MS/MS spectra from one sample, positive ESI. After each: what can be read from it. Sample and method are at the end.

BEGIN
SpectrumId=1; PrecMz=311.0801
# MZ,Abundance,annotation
92.0502,0.20,C6H6N+
108.0444,0.37,C6H6NO+
154.0613,0.12,C6H8N3O2+ (loss of C6H7NO2S)
155.0681,0.08,
156.0108,0.37,C6H6NO2S+ (loss of C6H9N3O2)
156.0763,1.00,C6H10N3O2+ (loss of C6H5NO2S)
173.0567,0.08,
218.0219,0.08,C6H8N3O4S+ (loss of C6H7N)
245.1021,0.13,C12H13N4O2+ (loss of H2O2S)
311.0802,0.17,precursor
END
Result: Likely Sulfadimethoxine, COc1cc(NS(=O)(=O)c2ccc(N)cc2)nc(OC)n1 (C12H14N4O4S, [M+H]+). RT = 262 s.
Candidates for C12H14N4O4S [M+H]+, with the chance of each: Sulfadimethoxine, COc1cc(NS(=O)(=O)c2ccc(N)cc2)nc(OC)n1 (0.79); sulphamoprine, COc1cc(OC)nc(NS(=O)(=O)c2ccc(N)cc2)n1 (0.09); Sulfadoxine, COc1ncnc(NS(=O)(=O)c2ccc(N)cc2)c1OC (0.05); other (0.07)

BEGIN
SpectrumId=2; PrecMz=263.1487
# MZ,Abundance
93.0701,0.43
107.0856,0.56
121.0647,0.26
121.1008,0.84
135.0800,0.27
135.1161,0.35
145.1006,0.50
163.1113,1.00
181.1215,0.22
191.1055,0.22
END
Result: Candidate ion formulas, none certain: C12H23O6+ (score 0.77, explains 77%). Top candidate: [M+H]+ of C12H22O6. Under C12H23O6+: main product ions: 191.1055 C12H15O2+, 181.1215 C11H17O2+, 163.1113 C11H15O+, 145.1006 C11H13+, 135.1161 C10H15+, 135.0800 C9H11O+, 121.1008 C9H13+, 121.0647 C8H9O+, 107.0856 C8H11+, 93.0701 C7H9+. RT = 208 s

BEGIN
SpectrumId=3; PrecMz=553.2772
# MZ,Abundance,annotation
95.0866,0.04,
98.9841,0.13,H4O4P+
121.1013,0.10,C9H13+
135.1158,0.07,C10H15+
155.0103,1.00,C3H8O5P+
219.2102,0.08,C16H27+
237.2215,0.16,C16H29O+
311.2563,0.34,C19H35O3+
312.2610,0.08,
317.0625,0.05,C9H18O10P+
END
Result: A weak lead: LPI 16:1, C25H47O12P, [M+H-H2O]+. RT = 381 s

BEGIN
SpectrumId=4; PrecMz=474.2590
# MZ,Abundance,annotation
195.0024,0.12,C3H9NaO6P+
311.2590,0.31,C19H35O3+ (loss of C2H7NNaO4P)
312.2605,0.12,
351.2512,0.07,C19H36NaO4+ (loss of C2H6NO3P)
413.2060,0.11,C19H35NaO6P+ (loss of C2H7NO)
431.2164,1.00,C19H37NaO7P+ (loss of C2H5N)
432.2165,0.20,
447.1818,0.32,
448.1847,0.07,
474.2538,0.06,precursor
END
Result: A weak lead: LPE 16:1, C21H42NO7P, [M+Na]+. RT = 394 s

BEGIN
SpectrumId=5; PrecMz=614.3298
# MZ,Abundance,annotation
122.0598,0.09,C7H8NO+
140.0698,0.12,C7H10NO2+
188.0911,0.49,C8H14NO4+
206.1016,0.10,C8H16NO5+
294.0719,0.09,C10H17NO7P+
311.2576,1.00,C19H35O3+
312.2610,0.22,
512.2791,0.13,C26H43NO7P+ (loss of CH10O5)
530.2879,0.42,C26H45NO8P+ (loss of CH8O4)
531.2896,0.17,
END
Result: Tentative composition C27H53NO12P+. RT = 387 s.
Candidates for C27H52NO12P [M+H]+, with the chance of each: CCCCCCC=CCCCCCCCC(=O)OCC(O)COP(=O)(O)OCCNCC1(O)OCC(O)C(O)C1O (in silico) (0.09); CCCCCCC=CCCCCCCCC(=O)OC(CO)COP(=O)(O)OCCNCC1(O)OCC(O)C(O)C1O (in silico) (0.04); other (0.87)

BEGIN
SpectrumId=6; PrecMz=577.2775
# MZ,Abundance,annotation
98.9843,0.23,H4O4P+
121.1004,0.18,C9H13+
135.1166,0.12,C10H15+
149.1328,0.12,C11H17+
155.0103,1.00,C3H8O5P+
161.1331,0.10,C12H17+
243.2096,0.11,C18H27+
261.2214,0.55,C18H29O+
335.2571,0.39,C21H35O3+
336.2622,0.12,
END
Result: Tentative composition C27H46O11P+. RT = 377 s

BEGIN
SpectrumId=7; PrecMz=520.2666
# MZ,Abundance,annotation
88.0401,0.09,C3H6NO2+
98.9847,0.10,H4O4P+
121.1015,0.06,C9H13+
155.0105,0.09,C3H8O5P+
173.0210,0.21,C3H10O6P+
184.0724,0.07,C5H15NO4P+
261.2210,0.14,C18H29O+
335.2573,1.00,C21H35O3+ (loss of C3H8NO6P)
336.2610,0.26,
348.2528,0.13,C21H34NO3+ (loss of C3H9O6P)
END
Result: Probably LPS 18:3, C24H42NO9P, as [M+H]+. RT = 382 s

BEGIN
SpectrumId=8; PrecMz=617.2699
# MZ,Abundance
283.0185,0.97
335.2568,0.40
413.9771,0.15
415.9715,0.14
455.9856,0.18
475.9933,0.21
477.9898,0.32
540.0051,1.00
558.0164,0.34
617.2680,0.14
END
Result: Composition C27H47NaO12P+; not identified further. Much of the strong signal is not assigned to this ion. RT = 371 s

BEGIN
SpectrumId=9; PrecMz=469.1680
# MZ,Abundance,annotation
161.0595,0.15,C10H9O2+
163.0392,0.10,C9H7O3+
178.0603,0.14,
193.0854,0.08,C11H13O3+
215.0670,0.08,C11H12NaO3+
220.0969,0.09,
232.0697,0.28,C11H13NaO4+•
394.1231,0.16,C17H23NaO9+•
396.1414,0.11,C19H24O9+•
469.1674,1.00,precursor
END
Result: Tentative composition C20H30NaO11+. RT = 196 s

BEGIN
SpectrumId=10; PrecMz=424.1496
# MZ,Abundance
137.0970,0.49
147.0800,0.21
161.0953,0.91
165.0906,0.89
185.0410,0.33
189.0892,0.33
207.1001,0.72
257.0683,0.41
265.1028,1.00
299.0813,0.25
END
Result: Unknown. RT = 210 s

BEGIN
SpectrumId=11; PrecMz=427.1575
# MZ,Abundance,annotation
161.0966,0.05,C11H13O+
185.0410,0.22,C6H10NaO5+
239.0580,0.09,
239.0886,0.05,C10H16NaO5+ (loss of C8H12O5)
257.0684,0.21,
265.1041,1.00,C12H18NaO5+ (loss of C6H10O5)
266.1074,0.09,
281.0696,0.05,
299.0807,0.12,
427.1596,0.29,precursor
END
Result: Ion C18H28NaO10+, likely [M+Na]+ of C18H28O10; structure open. RT = 209 s

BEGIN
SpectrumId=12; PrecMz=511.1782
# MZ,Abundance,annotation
127.0359,0.01,C4H8NaO3+
201.0506,0.01,
216.0750,0.09,C11H13NaO3+•
217.0834,0.04,C11H14NaO3+
273.0786,0.01,
317.0830,0.16,C11H18NaO9+ (loss of C11H14O3)
318.0885,0.02,
379.1370,0.01,C17H24NaO8+ (loss of C5H8O4)
480.1600,0.02,C21H29NaO11+•
511.1790,1.00,precursor
END
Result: Ion C22H32NaO12+, likely [M+Na]+ of C22H32O12; structure open. RT = 242 s.
Candidates for C22H32O12 [M+Na]+, with the chance of each: C=CCc1cc(OC)c(OC2OC(COC3OCC(O)(CO)C3O)C(O)C(O)C2O)c(OC)c1 (in silico) (0.06); CC=Cc1cc(OC)c(OC2OC(COC3OCC(O)C(O)C3O)C(O)C(O)C2O)c(OC)c1 (0.04); other (0.90)

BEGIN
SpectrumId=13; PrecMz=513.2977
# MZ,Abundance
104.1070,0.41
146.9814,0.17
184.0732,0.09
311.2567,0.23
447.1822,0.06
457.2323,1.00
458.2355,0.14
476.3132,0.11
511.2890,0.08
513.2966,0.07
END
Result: Small ions: 104.1070 C5H14NO+. RT = 395 s

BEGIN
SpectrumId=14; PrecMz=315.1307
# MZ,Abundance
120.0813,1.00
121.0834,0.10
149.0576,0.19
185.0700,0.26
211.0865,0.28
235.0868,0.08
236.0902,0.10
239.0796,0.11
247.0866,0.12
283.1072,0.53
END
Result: Reads as metal adduct ion. RT = 220 s

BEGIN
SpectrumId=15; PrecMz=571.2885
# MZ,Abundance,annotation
98.9842,0.04,
135.1154,0.03,
155.0096,0.12,C3H8O5P+
173.0198,0.04,
219.2108,0.03,
237.2205,0.05,C16H29O+
261.0367,0.03,
311.2573,1.00,C19H35O3+
312.2608,0.22,
313.2624,0.03,
END
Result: A weak lead: LPI 16:1, C25H47O12P, [M+H]+. RT = 382 s

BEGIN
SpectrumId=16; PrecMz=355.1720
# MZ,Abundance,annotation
81.0359,0.04,
85.0289,0.03,C4H5O2+
103.0538,0.02,C8H7+
105.0700,0.10,C8H9+
109.0275,0.04,C6H5O2+
127.0375,0.05,
193.1154,0.02,
203.0520,0.06,C6H12NaO6+ (loss of C10H16O)
213.0345,0.02,
355.1723,1.00,precursor
END
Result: Tentative composition C16H28NaO7+. RT = 236 s

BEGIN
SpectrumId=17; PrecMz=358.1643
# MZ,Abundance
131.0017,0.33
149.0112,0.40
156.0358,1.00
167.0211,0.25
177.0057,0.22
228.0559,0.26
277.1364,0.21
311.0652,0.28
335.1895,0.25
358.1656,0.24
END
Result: Unknown. RT = 378 s

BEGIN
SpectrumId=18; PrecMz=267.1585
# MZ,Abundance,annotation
91.0534,0.10,C7H7+ (loss of C8H16O4)
93.0703,0.08,C7H9+ (loss of C8H14O4)
105.0707,0.19,
107.0854,0.33,C8H11+ (loss of C7H12O4)
119.0866,0.07,
121.0647,0.10,C8H9O+ (loss of C7H14O3)
133.1009,1.00,C10H13+ (loss of C5H10O4)
135.1169,0.14,C10H15+ (loss of C5H8O4)
161.0959,0.43,C11H13O+ (loss of C4H10O3)
179.1061,0.45,C11H15O2+ (loss of C4H8O2)
END
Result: Tentative composition C15H23O4+. RT = 359 s

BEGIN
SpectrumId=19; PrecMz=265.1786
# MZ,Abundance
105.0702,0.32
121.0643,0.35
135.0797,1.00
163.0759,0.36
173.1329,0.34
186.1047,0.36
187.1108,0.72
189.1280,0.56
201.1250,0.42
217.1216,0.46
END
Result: Small ions: 173.1329 C13H17+, 105.0702 C8H9+. Candidate ion formulas, none certain: C16H25O3+ (score 0.26, explains 66%). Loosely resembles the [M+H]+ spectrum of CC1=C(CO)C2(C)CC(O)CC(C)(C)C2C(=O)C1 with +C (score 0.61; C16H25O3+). RT = 264 s

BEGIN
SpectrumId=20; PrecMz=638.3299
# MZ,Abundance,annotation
122.0599,0.12,C7H8NO+
152.0703,0.18,C8H10NO2+
188.0911,0.70,C8H14NO4+
206.1016,0.13,C8H16NO5+
220.0360,0.12,C7H11NO5P+
335.2575,1.00,C21H35O3+
336.2613,0.24,
536.2767,0.14,C28H43NO7P+ (loss of CH10O5)
554.2889,0.42,C28H45NO8P+ (loss of CH8O4)
555.2900,0.14,
END
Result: [M+H]+ of C29H52NO12P; a weak lead is Hexosyl LPE 18:3, CCC=CCC=CCC=CCCCCCCCC(=O)OC(CO)COP(=O)(O)OCCNC1OC(CO)C(O)C(O)C1O or something close to it. Class: Glycerophospholipids. RT = 380 s.
Candidates for C29H52NO12P [M+H]+, with the chance of each: Hexosyl LPE 18:3, CCC=CCC=CCC=CCCCCCCCC(=O)OC(CO)COP(=O)(O)OCCNC1OC(CO)C(O)C(O)C1O (0.19); CCC=CCC=CCC=CCCCCCCCC(=O)OCC(O)COP(=O)(O)OCCNCC1(O)OCC(O)C(O)C1O (in silico) (0.07); CCC=CCC=CCC=CCCCCCCCC(=O)OC(CO)COP(=O)(O)OCCNCC1(O)OCC(O)C(O)C1O (in silico) (0.04); other (0.70)

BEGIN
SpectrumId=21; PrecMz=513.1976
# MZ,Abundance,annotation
135.0804,0.18,C9H11O+
153.0180,0.18,C7H5O4+
163.0770,0.17,
187.1111,0.37,C13H15O+
201.1269,0.62,C14H17O+
205.1214,0.25,C13H17O2+
219.1379,0.26,C14H19O2+
229.1200,0.72,
247.1327,1.00,C15H19O3+
248.1363,0.15,
END
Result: Ion C24H33O12+, likely [M+H]+ of C24H32O12; structure open. RT = 249 s

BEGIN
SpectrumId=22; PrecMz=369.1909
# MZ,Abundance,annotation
107.0853,0.13,C8H11+
133.0637,0.11,C9H9O+
133.1012,1.00,C10H13+
134.1063,0.10,
135.0791,0.25,
137.0953,0.91,C9H13O+
149.1312,0.23,
151.1116,0.07,C10H15O+
165.1278,0.08,C11H17O+
191.1436,0.31,C13H19O+ (loss of C6H10O6)
END
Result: Ion C19H29O7+, likely [M+H]+ of C19H28O7; structure open. RT = 228 s.
Candidates for C19H28O7 [M+H]+, with the chance of each: CC1=CC(=O)CC(C)(C)C1C=CC(C)OC1OC(CO)C(O)C(O)C1=O (in silico) (0.14); other (0.86)

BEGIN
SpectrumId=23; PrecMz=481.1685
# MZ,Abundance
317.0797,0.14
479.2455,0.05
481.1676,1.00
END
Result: Tentative composition C21H30NaO11+. This ion alone may not settle the call. RT = 242 s

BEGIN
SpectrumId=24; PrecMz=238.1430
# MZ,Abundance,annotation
109.0647,0.09,C7H9O+ (loss of C6H11NO2)
119.0871,0.04,
136.1121,0.29,C9H14N+ (loss of C4H6O3)
137.0968,0.05,C9H13O+ (loss of C4H7NO2)
148.0752,0.19,C9H10NO+ (loss of C4H10O2)
149.0821,0.04,
150.1280,0.04,C10H16N+ (loss of C3H4O3)
178.1222,1.00,C11H16NO+ (loss of C2H4O2)
179.1248,0.07,
238.1413,0.10,precursor
END
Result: Ion C13H20NO3+, likely [M+H]+ of C13H19NO3; structure open. RT = 329 s

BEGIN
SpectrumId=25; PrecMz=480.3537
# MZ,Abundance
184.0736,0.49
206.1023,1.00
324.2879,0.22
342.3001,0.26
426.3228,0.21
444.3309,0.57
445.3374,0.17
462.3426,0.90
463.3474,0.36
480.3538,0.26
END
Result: Precursor loses H2O to 462.3426, 2 H2O to 444.3309, 3 H2O to 426.3228. Candidate ion formulas, none certain: C24H50NO8+ (score 0.85, explains 80%). Top candidate: [M+H]+ of C24H49NO8. Under C24H50NO8+: peaks explained: 462.3426 C24H48NO7+, 444.3309 C24H46NO6+, 426.3228 C24H44NO5+, 342.3001 C20H40NO3+, 206.1023 C8H16NO5+. RT = 375 s

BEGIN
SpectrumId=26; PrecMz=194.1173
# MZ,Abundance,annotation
103.0544,0.33,C8H7+ (loss of C3H9NO2)
107.0477,0.08,
110.0684,0.06,
119.0734,0.08,
120.0808,1.00,C8H10N+ (loss of C3H6O2)
121.0847,0.11,
135.0438,0.07,C8H7O2+ (loss of C3H9N)
138.0670,0.34,C8H10O2+•
165.0266,0.20,
178.0350,0.07,
END
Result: [M+H]+ of C11H15NO2; best candidate, uncertain: Ethyl L-phenylalanate, CCOC(=O)C(N)Cc1ccccc1. RT = 189 s.
Candidates for C11H15NO2 [M+H]+, with the chance of each: Ethyl L-phenylalanate, CCOC(=O)C(N)Cc1ccccc1 (0.60); other (0.40)

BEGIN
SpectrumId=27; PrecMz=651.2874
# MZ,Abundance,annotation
123.0806,0.13,C8H11O+
135.1168,0.08,C10H15+
149.0955,0.15,C10H13O+
161.1343,0.07,
163.1136,0.07,
165.1233,0.06,
189.1274,0.12,C13H17O+
207.1379,1.00,C13H19O2+
208.1412,0.12,
209.1530,0.20,C13H21O2+
END
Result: Tentative composition C29H47O16+. RT = 186 s

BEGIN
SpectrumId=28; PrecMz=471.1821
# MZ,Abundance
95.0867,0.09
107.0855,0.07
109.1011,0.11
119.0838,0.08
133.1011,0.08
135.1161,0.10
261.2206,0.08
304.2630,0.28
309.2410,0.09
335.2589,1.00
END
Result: Small ions: 135.1161 C10H15+, 133.1011 C10H13+, 109.1011 C8H13+, 107.0855 C8H11+. RT = 389 s

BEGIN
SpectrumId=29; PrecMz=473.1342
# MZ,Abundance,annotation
108.0442,0.56,C6H6NO+
134.0601,0.21,C8H8NO+
153.0171,0.33,
156.0108,0.40,C6H6NO2S+
156.0753,1.00,
218.0216,0.21,
254.1023,0.52,C12H16NO5+
311.0821,0.31,
353.0898,0.60,
473.1330,0.91,precursor
END
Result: Ion C18H25N4O9S+, likely [M+H]+ of C18H24N4O9S; structure open. RT = 219 s.
Candidates for C18H24N4O9S [M+H]+, with the chance of each: COc1cc(NS(=O)(=O)c2ccc(NC3OC(CO)C(O)C(O)C3O)cc2)nc(OC)n1 (in silico) (0.18); other (0.82)

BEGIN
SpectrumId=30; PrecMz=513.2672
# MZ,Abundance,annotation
153.0224,0.07,
335.2186,0.06,C18H32NaO4+ (loss of C6H10O6)
351.2130,0.29,C18H32NaO5+ (loss of C6H10O5)
352.2052,0.04,
513.2660,1.00,precursor
END
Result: Tentative composition C24H42NaO10+. RT = 279 s.
Candidates for C24H42O10 [M+Na]+, with the chance of each: Gliomasolide B, CCCCCC1CCCCCC(OC2OC(CO)C(O)C(O)C2O)CC(O)C(O)C=CC(=O)O1 (0.16); other (0.84)

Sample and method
Source given for the study: food metagenome
Acquired on: maXis
Extract: ethanol
Material: mango
Method: dilution 1x
Data set: GFOP - Food - Plate16 fruit/veg
MassIVE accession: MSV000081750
